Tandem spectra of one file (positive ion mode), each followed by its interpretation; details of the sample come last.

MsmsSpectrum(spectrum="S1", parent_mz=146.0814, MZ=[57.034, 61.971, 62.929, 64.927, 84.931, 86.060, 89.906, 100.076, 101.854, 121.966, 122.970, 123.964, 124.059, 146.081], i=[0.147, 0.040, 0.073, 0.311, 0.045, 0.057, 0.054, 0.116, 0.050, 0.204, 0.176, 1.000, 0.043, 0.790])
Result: Tentative composition C6H12NO3+. This spectrum alone may not be enough to confirm it. Some main peaks are unassigned, so the spectrum may be mixed. RT 390 s.

MsmsSpectrum(spectrum="S2", charge_state="1+", parent_mz=254.1747, MZ=[55.054, 57.070, 93.070, 95.085, 107.086, 109.101, 111.080, 123.116, 135.080, 137.095, 139.075, 149.132, 151.148, 153.091, 167.143, 177.128, 180.102, 193.159, 195.138, 219.138, 237.148, 254.175], i=[0.044, 0.538, 0.061, 0.127, 0.101, 0.376, 0.072, 0.062, 0.183, 0.230, 0.140, 0.176, 0.155, 0.044, 0.076, 0.174, 0.186, 0.169, 1.000, 0.068, 0.173, 0.430], assignment=["C4H7+", "C4H9+", "C7H9+", "C7H11+", "C8H11+", "C8H13+", "C7H11O+", "C9H15+", "C9H11O+", "C9H13O+", "C8H11O2+", "C11H17+", "C11H19+", "C9H13O2+", "C11H19O+", "C12H17O+", "C10H14NO2+", "C13H21O+", "C12H19O2+", "C14H19O2+", "C14H21O3+", "C14H24NO3+ (precursor)"])
Result: Likely formula C14H23NO3 ([M+H]+, ion C14H24NO3+). Estimated probability 0.83. RT 325 s.
Ranked candidates for C14H23NO3 [M+H]+: 2-(2,4-ditert-butyl-5-oxofuran-2-yl)acetamide, CC(C)(C)C1=CC(CC(N)=O)(C(C)(C)C)OC1=O: 21% | other: 79%

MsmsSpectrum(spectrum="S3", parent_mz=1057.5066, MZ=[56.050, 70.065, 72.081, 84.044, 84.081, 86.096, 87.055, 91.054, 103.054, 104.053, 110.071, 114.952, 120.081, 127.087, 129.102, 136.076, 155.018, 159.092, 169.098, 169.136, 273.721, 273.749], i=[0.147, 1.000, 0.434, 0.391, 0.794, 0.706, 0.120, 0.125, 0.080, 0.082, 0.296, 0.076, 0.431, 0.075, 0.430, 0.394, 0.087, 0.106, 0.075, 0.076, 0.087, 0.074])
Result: By mass alone: 159.092 C10H11N2+, 136.076 C8H10NO+, 129.102 C6H13N2O+, 127.087 C6H11N2O+, 120.081 C8H10N+, 110.071 C5H8N3+, 103.054 C8H7+, 91.054 C7H7+, 87.055 C3H7N2O+, 86.096 C5H12N+, 84.081 C5H10N+, 84.044 C4H6NO+, 72.081 C4H10N+, 70.065 C4H8N+, 56.050 C3H6N+. Possible markers: 136.076 (tyrosine immonium), 120.081 (phenylalanine immonium), 110.071 (histidine immonium). RT 336 s.

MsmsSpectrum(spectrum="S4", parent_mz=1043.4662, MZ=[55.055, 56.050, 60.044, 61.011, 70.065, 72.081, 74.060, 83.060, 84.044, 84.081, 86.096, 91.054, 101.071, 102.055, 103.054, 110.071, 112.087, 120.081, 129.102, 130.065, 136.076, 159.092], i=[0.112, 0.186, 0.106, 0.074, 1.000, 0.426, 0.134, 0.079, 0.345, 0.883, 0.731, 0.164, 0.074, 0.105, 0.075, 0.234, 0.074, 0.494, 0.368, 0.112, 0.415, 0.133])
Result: By mass alone: 159.092 C10H11N2+, 136.076 C8H10NO+, 130.065 C9H8N+, 129.102 C6H13N2O+, 120.081 C8H10N+, 110.071 C5H8N3+, 103.054 C8H7+, 102.055 C4H8NO2+, 101.071 C4H9N2O+, 91.054 C7H7+, 86.096 C5H12N+, 84.081 C5H10N+, 84.044 C4H6NO+, 83.060 C4H7N2+, 74.060 C3H8NO+, 72.081 C4H10N+, 70.065 C4H8N+, 60.044 C2H6NO+, 56.050 C3H6N+, 55.055 C4H7+. Possible markers: 136.076 (tyrosine immonium), 120.081 (phenylalanine immonium), 110.071 (histidine immonium). RT 328 s.

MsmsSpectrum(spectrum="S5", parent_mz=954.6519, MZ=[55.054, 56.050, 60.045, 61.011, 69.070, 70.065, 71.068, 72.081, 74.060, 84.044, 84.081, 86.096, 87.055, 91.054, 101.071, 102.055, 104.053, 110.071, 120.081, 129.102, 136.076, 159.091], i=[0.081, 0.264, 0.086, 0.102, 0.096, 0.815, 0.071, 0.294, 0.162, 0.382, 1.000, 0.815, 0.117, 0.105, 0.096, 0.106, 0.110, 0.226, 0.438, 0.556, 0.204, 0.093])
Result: By mass alone: 159.091 C10H11N2+, 136.076 C8H10NO+, 129.102 C6H13N2O+, 120.081 C8H10N+, 110.071 C5H8N3+, 102.055 C4H8NO2+, 101.071 C4H9N2O+, 91.054 C7H7+, 87.055 C3H7N2O+, 86.096 C5H12N+, 84.081 C5H10N+, 84.044 C4H6NO+, 74.060 C3H8NO+, 72.081 C4H10N+, 70.065 C4H8N+, 69.070 C5H9+, 60.045 C2H6NO+, 56.050 C3H6N+, 55.054 C4H7+. Possible markers: 136.076 (tyrosine immonium), 120.081 (phenylalanine immonium), 110.071 (histidine immonium). RT 331 s.

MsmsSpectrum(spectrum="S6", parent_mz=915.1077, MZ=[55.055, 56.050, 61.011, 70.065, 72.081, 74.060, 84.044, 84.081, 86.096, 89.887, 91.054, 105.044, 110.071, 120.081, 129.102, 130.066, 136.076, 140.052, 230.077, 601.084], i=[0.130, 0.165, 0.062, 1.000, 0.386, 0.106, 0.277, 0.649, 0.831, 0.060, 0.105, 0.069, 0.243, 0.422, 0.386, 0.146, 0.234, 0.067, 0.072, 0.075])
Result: By mass alone: 136.076 C8H10NO+, 130.066 C9H8N+, 129.102 C6H13N2O+, 120.081 C8H10N+, 110.071 C5H8N3+, 105.044 C6H5N2+, 91.054 C7H7+, 86.096 C5H12N+, 84.081 C5H10N+, 84.044 C4H6NO+, 74.060 C3H8NO+, 72.081 C4H10N+, 70.065 C4H8N+, 56.050 C3H6N+, 55.055 C4H7+. Possible markers: 136.076 (tyrosine immonium), 120.081 (phenylalanine immonium), 110.071 (histidine immonium). RT 324 s.

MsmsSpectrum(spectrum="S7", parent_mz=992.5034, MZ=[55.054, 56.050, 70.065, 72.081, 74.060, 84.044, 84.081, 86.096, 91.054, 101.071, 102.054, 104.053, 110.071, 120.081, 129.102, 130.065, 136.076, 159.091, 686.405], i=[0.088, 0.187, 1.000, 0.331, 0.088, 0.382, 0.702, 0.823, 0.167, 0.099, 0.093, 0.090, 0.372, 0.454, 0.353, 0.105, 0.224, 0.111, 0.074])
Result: By mass alone: 159.091 C10H11N2+, 136.076 C8H10NO+, 130.065 C9H8N+, 129.102 C6H13N2O+, 120.081 C8H10N+, 110.071 C5H8N3+, 102.054 C4H8NO2+, 101.071 C4H9N2O+, 91.054 C7H7+, 86.096 C5H12N+, 84.081 C5H10N+, 84.044 C4H6NO+, 74.060 C3H8NO+, 72.081 C4H10N+, 70.065 C4H8N+, 56.050 C3H6N+, 55.054 C4H7+. Possible markers: 136.076 (tyrosine immonium), 120.081 (phenylalanine immonium), 110.071 (histidine immonium). RT 341 s.

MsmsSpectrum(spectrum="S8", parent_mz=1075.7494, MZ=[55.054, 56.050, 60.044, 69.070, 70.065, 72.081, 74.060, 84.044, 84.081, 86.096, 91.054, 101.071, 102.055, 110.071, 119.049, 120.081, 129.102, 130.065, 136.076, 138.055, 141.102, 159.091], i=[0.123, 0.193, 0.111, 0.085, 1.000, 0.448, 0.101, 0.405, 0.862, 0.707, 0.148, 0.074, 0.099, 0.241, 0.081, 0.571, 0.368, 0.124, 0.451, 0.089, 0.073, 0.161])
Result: By mass alone: 141.102 C7H13N2O+, 138.055 C7H8NO2+, 136.076 C8H10NO+, 130.065 C9H8N+, 120.081 C8H10N+, 110.071 C5H8N3+, 102.055 C4H8NO2+, 101.071 C4H9N2O+, 91.054 C7H7+, 86.096 C5H12N+, 84.081 C5H10N+, 84.044 C4H6NO+, 74.060 C3H8NO+, 72.081 C4H10N+, 70.065 C4H8N+, 69.070 C5H9+, 60.044 C2H6NO+, 56.050 C3H6N+, 55.054 C4H7+. Possible markers: 136.076 (tyrosine immonium), 120.081 (phenylalanine immonium), 110.071 (histidine immonium). RT 323 s.

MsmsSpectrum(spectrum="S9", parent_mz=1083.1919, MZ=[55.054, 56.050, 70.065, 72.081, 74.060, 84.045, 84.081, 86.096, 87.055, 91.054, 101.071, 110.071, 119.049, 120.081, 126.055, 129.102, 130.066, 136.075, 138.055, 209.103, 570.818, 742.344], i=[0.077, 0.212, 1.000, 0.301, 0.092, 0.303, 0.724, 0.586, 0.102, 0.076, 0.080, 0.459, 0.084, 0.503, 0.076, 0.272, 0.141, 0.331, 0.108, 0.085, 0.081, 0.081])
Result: By mass alone: 138.055 C7H8NO2+, 136.075 C8H10NO+, 130.066 C9H8N+, 129.102 C6H13N2O+, 126.055 C6H8NO2+, 120.081 C8H10N+, 110.071 C5H8N3+, 101.071 C4H9N2O+, 91.054 C7H7+, 87.055 C3H7N2O+, 86.096 C5H12N+, 84.081 C5H10N+, 84.045 C4H6NO+, 74.060 C3H8NO+, 72.081 C4H10N+, 70.065 C4H8N+, 56.050 C3H6N+, 55.054 C4H7+. Possible markers: 136.075 (tyrosine immonium), 120.081 (phenylalanine immonium), 110.071 (histidine immonium). RT 330 s.

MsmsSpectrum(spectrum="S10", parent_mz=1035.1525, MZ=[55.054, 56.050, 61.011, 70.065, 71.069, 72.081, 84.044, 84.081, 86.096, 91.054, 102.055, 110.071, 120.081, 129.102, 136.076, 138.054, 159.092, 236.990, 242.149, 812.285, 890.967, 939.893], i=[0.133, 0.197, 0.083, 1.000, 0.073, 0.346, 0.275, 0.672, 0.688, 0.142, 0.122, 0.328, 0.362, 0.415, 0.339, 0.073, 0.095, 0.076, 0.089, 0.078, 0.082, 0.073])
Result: By mass alone: 159.092 C10H11N2+, 136.076 C8H10NO+, 129.102 C6H13N2O+, 120.081 C8H10N+, 110.071 C5H8N3+, 102.055 C4H8NO2+, 91.054 C7H7+, 86.096 C5H12N+, 84.081 C5H10N+, 84.044 C4H6NO+, 72.081 C4H10N+, 70.065 C4H8N+, 56.050 C3H6N+, 55.054 C4H7+. Possible markers: 136.076 (tyrosine immonium), 120.081 (phenylalanine immonium), 110.071 (histidine immonium). RT 327 s.

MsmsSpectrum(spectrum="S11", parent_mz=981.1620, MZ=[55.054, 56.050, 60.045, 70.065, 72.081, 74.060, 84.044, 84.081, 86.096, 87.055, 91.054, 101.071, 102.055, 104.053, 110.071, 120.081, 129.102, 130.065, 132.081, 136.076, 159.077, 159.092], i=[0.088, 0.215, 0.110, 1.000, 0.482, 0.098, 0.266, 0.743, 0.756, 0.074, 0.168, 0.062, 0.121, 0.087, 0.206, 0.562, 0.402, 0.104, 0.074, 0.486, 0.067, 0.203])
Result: By mass alone: 159.092 C10H11N2+, 136.076 C8H10NO+, 132.081 C9H10N+, 130.065 C9H8N+, 129.102 C6H13N2O+, 120.081 C8H10N+, 110.071 C5H8N3+, 102.055 C4H8NO2+, 101.071 C4H9N2O+, 91.054 C7H7+, 87.055 C3H7N2O+, 86.096 C5H12N+, 84.081 C5H10N+, 84.044 C4H6NO+, 74.060 C3H8NO+, 72.081 C4H10N+, 70.065 C4H8N+, 60.045 C2H6NO+, 56.050 C3H6N+, 55.054 C4H7+. Possible markers: 159.092 (tryptophan immonium), 136.076 (tyrosine immonium), 120.081 (phenylalanine immonium). RT 340 s.

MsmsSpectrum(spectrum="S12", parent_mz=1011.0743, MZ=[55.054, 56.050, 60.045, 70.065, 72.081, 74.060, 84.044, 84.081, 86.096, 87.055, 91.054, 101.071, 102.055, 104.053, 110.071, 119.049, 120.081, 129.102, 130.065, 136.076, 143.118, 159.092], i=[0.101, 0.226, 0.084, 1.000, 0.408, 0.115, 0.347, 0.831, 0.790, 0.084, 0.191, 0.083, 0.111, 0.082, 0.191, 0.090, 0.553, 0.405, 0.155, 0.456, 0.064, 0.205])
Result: By mass alone: 159.092 C10H11N2+, 143.118 C7H15N2O+, 136.076 C8H10NO+, 130.065 C9H8N+, 129.102 C6H13N2O+, 120.081 C8H10N+, 110.071 C5H8N3+, 102.055 C4H8NO2+, 101.071 C4H9N2O+, 91.054 C7H7+, 87.055 C3H7N2O+, 86.096 C5H12N+, 84.081 C5H10N+, 84.044 C4H6NO+, 74.060 C3H8NO+, 72.081 C4H10N+, 70.065 C4H8N+, 60.045 C2H6NO+, 56.050 C3H6N+, 55.054 C4H7+. Possible markers: 159.092 (tryptophan immonium), 136.076 (tyrosine immonium), 130.065 (indole methylene). RT 329 s.

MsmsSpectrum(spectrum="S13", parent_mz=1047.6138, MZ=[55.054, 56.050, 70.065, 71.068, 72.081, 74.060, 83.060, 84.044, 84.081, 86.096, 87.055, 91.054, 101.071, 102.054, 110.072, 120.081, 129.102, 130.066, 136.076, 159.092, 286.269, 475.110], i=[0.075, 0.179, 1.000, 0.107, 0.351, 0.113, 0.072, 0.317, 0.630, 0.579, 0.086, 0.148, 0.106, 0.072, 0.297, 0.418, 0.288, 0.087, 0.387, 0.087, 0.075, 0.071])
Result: By mass alone: 159.092 C10H11N2+, 136.076 C8H10NO+, 130.066 C9H8N+, 129.102 C6H13N2O+, 120.081 C8H10N+, 110.072 C5H8N3+, 102.054 C4H8NO2+, 101.071 C4H9N2O+, 91.054 C7H7+, 87.055 C3H7N2O+, 86.096 C5H12N+, 84.081 C5H10N+, 84.044 C4H6NO+, 83.060 C4H7N2+, 74.060 C3H8NO+, 72.081 C4H10N+, 70.065 C4H8N+, 56.050 C3H6N+, 55.054 C4H7+. Possible markers: 136.076 (tyrosine immonium), 120.081 (phenylalanine immonium), 110.072 (histidine immonium). RT 336 s.

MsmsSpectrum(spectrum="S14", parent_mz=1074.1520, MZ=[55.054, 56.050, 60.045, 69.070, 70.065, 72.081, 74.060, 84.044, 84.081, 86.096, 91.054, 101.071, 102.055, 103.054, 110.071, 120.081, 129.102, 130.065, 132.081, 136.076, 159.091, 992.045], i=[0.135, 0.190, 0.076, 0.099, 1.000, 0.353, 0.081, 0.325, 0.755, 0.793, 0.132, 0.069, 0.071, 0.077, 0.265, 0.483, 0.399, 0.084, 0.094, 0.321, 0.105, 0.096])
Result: By mass alone: 159.091 C10H11N2+, 136.076 C8H10NO+, 132.081 C9H10N+, 130.065 C9H8N+, 129.102 C6H13N2O+, 120.081 C8H10N+, 110.071 C5H8N3+, 103.054 C8H7+, 102.055 C4H8NO2+, 101.071 C4H9N2O+, 91.054 C7H7+, 86.096 C5H12N+, 84.081 C5H10N+, 84.044 C4H6NO+, 74.060 C3H8NO+, 72.081 C4H10N+, 70.065 C4H8N+, 69.070 C5H9+, 60.045 C2H6NO+, 56.050 C3H6N+, 55.054 C4H7+. Possible markers: 136.076 (tyrosine immonium), 120.081 (phenylalanine immonium), 110.071 (histidine immonium). RT 340 s.

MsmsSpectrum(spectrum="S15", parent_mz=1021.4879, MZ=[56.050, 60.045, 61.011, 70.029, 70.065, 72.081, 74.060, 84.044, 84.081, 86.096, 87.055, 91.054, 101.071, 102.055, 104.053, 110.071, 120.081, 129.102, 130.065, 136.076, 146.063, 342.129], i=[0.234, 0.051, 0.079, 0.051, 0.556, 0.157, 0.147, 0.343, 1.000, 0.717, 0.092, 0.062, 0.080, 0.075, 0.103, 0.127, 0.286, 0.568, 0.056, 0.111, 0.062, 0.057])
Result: By mass alone: 136.076 C8H10NO+, 130.065 C9H8N+, 129.102 C6H13N2O+, 120.081 C8H10N+, 110.071 C5H8N3+, 102.055 C4H8NO2+, 101.071 C4H9N2O+, 91.054 C7H7+, 87.055 C3H7N2O+, 86.096 C5H12N+, 84.081 C5H10N+, 84.044 C4H6NO+, 74.060 C3H8NO+, 72.081 C4H10N+, 70.065 C4H8N+, 70.029 C3H4NO+, 60.045 C2H6NO+, 56.050 C3H6N+. Possible markers: 120.081 (phenylalanine immonium), 86.096 (leucine or isoleucine immonium), 84.081 (lysine or pipecolate immonium). RT 350 s.

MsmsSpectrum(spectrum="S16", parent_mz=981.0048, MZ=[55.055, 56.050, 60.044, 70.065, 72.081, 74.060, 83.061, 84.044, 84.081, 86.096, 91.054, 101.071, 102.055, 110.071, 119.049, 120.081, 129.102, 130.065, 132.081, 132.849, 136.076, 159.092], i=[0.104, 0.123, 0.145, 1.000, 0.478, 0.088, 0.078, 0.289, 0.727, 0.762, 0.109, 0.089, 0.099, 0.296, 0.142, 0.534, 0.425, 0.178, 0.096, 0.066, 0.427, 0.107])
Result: By mass alone: 159.092 C10H11N2+, 136.076 C8H10NO+, 132.081 C9H10N+, 130.065 C9H8N+, 129.102 C6H13N2O+, 120.081 C8H10N+, 110.071 C5H8N3+, 102.055 C4H8NO2+, 101.071 C4H9N2O+, 91.054 C7H7+, 86.096 C5H12N+, 84.081 C5H10N+, 84.044 C4H6NO+, 83.061 C4H7N2+, 74.060 C3H8NO+, 72.081 C4H10N+, 70.065 C4H8N+, 60.044 C2H6NO+, 56.050 C3H6N+, 55.055 C4H7+. Possible markers: 136.076 (tyrosine immonium), 130.065 (indole methylene), 120.081 (phenylalanine immonium). RT 364 s.

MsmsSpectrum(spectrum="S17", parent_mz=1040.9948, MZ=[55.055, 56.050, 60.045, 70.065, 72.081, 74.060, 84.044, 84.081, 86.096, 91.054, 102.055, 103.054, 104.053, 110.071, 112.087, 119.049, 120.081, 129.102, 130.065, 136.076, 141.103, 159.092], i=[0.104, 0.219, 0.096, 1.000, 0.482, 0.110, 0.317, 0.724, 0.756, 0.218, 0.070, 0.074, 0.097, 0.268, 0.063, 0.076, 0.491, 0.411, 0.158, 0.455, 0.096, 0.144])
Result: By mass alone: 159.092 C10H11N2+, 141.103 C7H13N2O+, 136.076 C8H10NO+, 130.065 C9H8N+, 129.102 C6H13N2O+, 120.081 C8H10N+, 112.087 C5H10N3+, 110.071 C5H8N3+, 103.054 C8H7+, 102.055 C4H8NO2+, 91.054 C7H7+, 86.096 C5H12N+, 84.081 C5H10N+, 84.044 C4H6NO+, 74.060 C3H8NO+, 72.081 C4H10N+, 70.065 C4H8N+, 60.045 C2H6NO+, 56.050 C3H6N+, 55.055 C4H7+. Possible markers: 136.076 (tyrosine immonium), 130.065 (indole methylene), 120.081 (phenylalanine immonium). RT 327 s.

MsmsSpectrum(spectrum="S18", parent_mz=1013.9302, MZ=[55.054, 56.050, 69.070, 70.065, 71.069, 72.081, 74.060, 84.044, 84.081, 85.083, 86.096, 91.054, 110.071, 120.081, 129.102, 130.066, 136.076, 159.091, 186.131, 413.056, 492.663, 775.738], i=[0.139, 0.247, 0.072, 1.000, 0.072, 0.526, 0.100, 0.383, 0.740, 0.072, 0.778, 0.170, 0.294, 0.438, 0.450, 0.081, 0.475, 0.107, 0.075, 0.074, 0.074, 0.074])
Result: By mass alone: 159.091 C10H11N2+, 136.076 C8H10NO+, 130.066 C9H8N+, 129.102 C6H13N2O+, 120.081 C8H10N+, 110.071 C5H8N3+, 91.054 C7H7+, 86.096 C5H12N+, 84.081 C5H10N+, 84.044 C4H6NO+, 74.060 C3H8NO+, 72.081 C4H10N+, 70.065 C4H8N+, 69.070 C5H9+, 56.050 C3H6N+, 55.054 C4H7+. Possible markers: 136.076 (tyrosine immonium), 120.081 (phenylalanine immonium), 110.071 (histidine immonium). RT 333 s.

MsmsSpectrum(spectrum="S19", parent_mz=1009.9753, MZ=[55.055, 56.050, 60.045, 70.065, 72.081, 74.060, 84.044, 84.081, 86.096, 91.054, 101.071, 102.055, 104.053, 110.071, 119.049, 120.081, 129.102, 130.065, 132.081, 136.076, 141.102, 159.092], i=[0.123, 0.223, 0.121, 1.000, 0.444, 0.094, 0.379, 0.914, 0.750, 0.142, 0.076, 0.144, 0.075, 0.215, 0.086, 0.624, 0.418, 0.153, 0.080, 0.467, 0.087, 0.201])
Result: By mass alone: 159.092 C10H11N2+, 141.102 C7H13N2O+, 136.076 C8H10NO+, 132.081 C9H10N+, 130.065 C9H8N+, 129.102 C6H13N2O+, 120.081 C8H10N+, 110.071 C5H8N3+, 102.055 C4H8NO2+, 101.071 C4H9N2O+, 91.054 C7H7+, 86.096 C5H12N+, 84.081 C5H10N+, 84.044 C4H6NO+, 74.060 C3H8NO+, 72.081 C4H10N+, 70.065 C4H8N+, 60.045 C2H6NO+, 56.050 C3H6N+, 55.055 C4H7+. Possible markers: 159.092 (tryptophan immonium), 136.076 (tyrosine immonium), 130.065 (indole methylene). RT 323 s.

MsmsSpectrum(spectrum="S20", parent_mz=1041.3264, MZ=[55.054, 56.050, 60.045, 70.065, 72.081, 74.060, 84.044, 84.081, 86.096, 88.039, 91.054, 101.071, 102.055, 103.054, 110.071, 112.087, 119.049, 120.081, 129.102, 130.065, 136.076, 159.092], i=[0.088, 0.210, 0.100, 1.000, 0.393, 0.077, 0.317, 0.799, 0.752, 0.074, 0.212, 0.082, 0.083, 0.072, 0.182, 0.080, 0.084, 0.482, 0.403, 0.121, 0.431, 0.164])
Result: By mass alone: 159.092 C10H11N2+, 136.076 C8H10NO+, 130.065 C9H8N+, 129.102 C6H13N2O+, 120.081 C8H10N+, 112.087 C5H10N3+, 110.071 C5H8N3+, 103.054 C8H7+, 102.055 C4H8NO2+, 101.071 C4H9N2O+, 91.054 C7H7+, 88.039 C3H6NO2+, 86.096 C5H12N+, 84.081 C5H10N+, 84.044 C4H6NO+, 74.060 C3H8NO+, 72.081 C4H10N+, 70.065 C4H8N+, 60.045 C2H6NO+, 56.050 C3H6N+, 55.054 C4H7+. Possible markers: 159.092 (tryptophan immonium), 136.076 (tyrosine immonium), 120.081 (phenylalanine immonium). RT 330 s.

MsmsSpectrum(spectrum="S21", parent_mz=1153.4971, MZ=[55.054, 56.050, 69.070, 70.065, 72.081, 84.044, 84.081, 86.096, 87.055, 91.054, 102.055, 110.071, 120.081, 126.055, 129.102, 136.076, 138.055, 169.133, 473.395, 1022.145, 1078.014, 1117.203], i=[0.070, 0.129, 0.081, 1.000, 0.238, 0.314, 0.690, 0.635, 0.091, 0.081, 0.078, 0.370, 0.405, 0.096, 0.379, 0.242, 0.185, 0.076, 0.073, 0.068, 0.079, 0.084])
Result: By mass alone: 169.133 C9H17N2O+, 138.055 C7H8NO2+, 136.076 C8H10NO+, 129.102 C6H13N2O+, 126.055 C6H8NO2+, 120.081 C8H10N+, 110.071 C5H8N3+, 102.055 C4H8NO2+, 91.054 C7H7+, 87.055 C3H7N2O+, 86.096 C5H12N+, 84.081 C5H10N+, 84.044 C4H6NO+, 72.081 C4H10N+, 70.065 C4H8N+, 69.070 C5H9+, 56.050 C3H6N+, 55.054 C4H7+. Possible markers: 136.076 (tyrosine immonium), 120.081 (phenylalanine immonium), 110.071 (histidine immonium). RT 322 s.

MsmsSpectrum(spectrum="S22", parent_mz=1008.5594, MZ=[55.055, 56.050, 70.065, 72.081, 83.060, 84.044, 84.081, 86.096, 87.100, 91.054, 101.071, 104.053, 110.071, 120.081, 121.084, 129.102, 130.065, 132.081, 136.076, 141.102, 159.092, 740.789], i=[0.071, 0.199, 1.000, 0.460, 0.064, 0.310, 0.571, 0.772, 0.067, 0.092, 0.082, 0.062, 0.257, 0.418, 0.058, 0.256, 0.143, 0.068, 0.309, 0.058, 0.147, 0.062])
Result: By mass alone: 159.092 C10H11N2+, 136.076 C8H10NO+, 132.081 C9H10N+, 130.065 C9H8N+, 129.102 C6H13N2O+, 120.081 C8H10N+, 110.071 C5H8N3+, 101.071 C4H9N2O+, 91.054 C7H7+, 86.096 C5H12N+, 84.081 C5H10N+, 84.044 C4H6NO+, 83.060 C4H7N2+, 72.081 C4H10N+, 70.065 C4H8N+, 56.050 C3H6N+, 55.055 C4H7+. Possible markers: 136.076 (tyrosine immonium), 120.081 (phenylalanine immonium), 110.071 (histidine immonium). RT 326 s.

MsmsSpectrum(spectrum="S23", parent_mz=1028.5345, MZ=[55.054, 56.050, 61.011, 70.065, 72.081, 74.060, 84.045, 84.081, 86.096, 87.055, 91.054, 101.071, 102.055, 110.071, 120.081, 129.102, 130.065, 136.076, 159.092, 543.355, 703.851, 705.971], i=[0.113, 0.210, 0.113, 1.000, 0.415, 0.110, 0.398, 0.779, 0.820, 0.110, 0.111, 0.078, 0.101, 0.197, 0.420, 0.366, 0.102, 0.345, 0.089, 0.087, 0.096, 0.095], assignment=["C4H7+", "C3H6N+", "", "C4H8N+", "C4H10N+", "C3H8NO+", "C4H6NO+", "C5H10N+", "C5H12N+", "C3H7N2O+", "C7H7+", "C4H9N2O+", "C4H8NO2+", "C5H8N3+", "C8H10N+", "C6H13N2O+", "C9H8N+", "C8H10NO+", "C10H11N2+", "", "", ""])
Result: Tentative composition C50H70N13O11+. Estimated probability 0.65. RT 329 s.

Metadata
Organism: Mus musculus
Mass spectrometer: Q Exactive
Study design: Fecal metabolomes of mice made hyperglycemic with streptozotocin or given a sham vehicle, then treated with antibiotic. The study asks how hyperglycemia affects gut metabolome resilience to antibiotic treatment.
Method: Q Exactive
Material: feces
Strain: C57BL/6J
Data set: Hyperglycemic Gut Antibiotic Resilience
Tags: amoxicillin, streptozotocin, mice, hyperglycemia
